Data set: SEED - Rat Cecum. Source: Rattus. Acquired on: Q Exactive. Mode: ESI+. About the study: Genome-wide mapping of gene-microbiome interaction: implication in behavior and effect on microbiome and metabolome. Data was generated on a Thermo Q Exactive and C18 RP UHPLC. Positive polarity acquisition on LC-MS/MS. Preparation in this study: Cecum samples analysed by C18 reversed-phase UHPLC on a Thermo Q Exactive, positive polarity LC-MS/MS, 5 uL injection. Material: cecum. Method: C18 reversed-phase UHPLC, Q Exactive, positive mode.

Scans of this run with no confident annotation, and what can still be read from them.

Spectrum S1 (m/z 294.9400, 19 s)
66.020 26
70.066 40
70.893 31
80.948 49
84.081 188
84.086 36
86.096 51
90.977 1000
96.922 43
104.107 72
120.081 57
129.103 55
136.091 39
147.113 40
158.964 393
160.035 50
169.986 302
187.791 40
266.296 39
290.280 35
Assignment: Low-mass fragments fit 86.096 C5H12N+, 84.081 C5H10N+. Often a marker: 84.081 (lysine or pipecolate immonium); isomers are possible.

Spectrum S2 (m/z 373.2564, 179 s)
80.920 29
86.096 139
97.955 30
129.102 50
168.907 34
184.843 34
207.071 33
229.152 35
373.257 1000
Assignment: Low-mass fragments fit 129.102 C6H13N2O+, 86.096 C5H12N+. Often a marker: 86.096 (leucine or isoleucine immonium); isomers are possible.

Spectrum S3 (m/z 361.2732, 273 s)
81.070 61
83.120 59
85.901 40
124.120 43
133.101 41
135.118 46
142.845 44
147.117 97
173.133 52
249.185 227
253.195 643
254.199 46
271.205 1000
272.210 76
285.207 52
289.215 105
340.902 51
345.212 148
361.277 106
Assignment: Likely formula C23H36O3 ([M+H]+, ion C23H37O3+). Likely class: Steroids and steroid derivatives. Estimated probability 0.81.
Peak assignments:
- m/z 81.070 C6H9+
- m/z 133.101 C10H13+
- m/z 135.118 C10H15+
- m/z 147.117 C11H15+
- m/z 173.133 C13H17+ (loss of C10H20O3)
- m/z 249.185 C16H25O2+ (loss of C7H12O)
- m/z 271.205 C19H27O+ (loss of C4H10O2)
- m/z 289.215 C19H29O2+ (loss of C4H8O)
- m/z 361.277 C23H37O3+ precursor
Structure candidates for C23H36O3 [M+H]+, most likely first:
- CCOC(C)OC1CCC2(C)C(=CCC3C4CCC(=O)C4(C)CCC32)C1 (0.20)
- CC(O)C(C)OC1CCCC2(C)C3CCC4(C)C(=O)CCC4C3=CCC12 (0.09)
- COC1OC2CC3C4CC=C5CC(O)CCC5(C)C4CCC3(C)C2C1C (0.08)
- CCOCCOC1CCC2(C)C(=CCC3C4CCC(=O)C4(C)CCC32)C1 (0.06)
- other (0.57)

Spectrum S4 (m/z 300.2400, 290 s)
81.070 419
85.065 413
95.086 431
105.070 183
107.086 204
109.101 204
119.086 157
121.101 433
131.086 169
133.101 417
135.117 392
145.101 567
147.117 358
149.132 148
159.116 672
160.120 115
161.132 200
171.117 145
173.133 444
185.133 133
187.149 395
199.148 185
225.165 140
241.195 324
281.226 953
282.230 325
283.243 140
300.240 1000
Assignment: Tentatively 5beta-pregnan-3,20-dione, CC(=O)C1CCC2C3CCC4CC(=O)CCC4(C)C3CCC12C (C21H32O2, [M+H-H2O]+). What was isolated is the M+1 isotope of that ion. Estimated probability 0.55.

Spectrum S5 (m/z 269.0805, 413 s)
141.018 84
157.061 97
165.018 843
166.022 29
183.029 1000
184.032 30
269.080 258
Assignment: Best ion formula, uncertain: C16H13O4+.
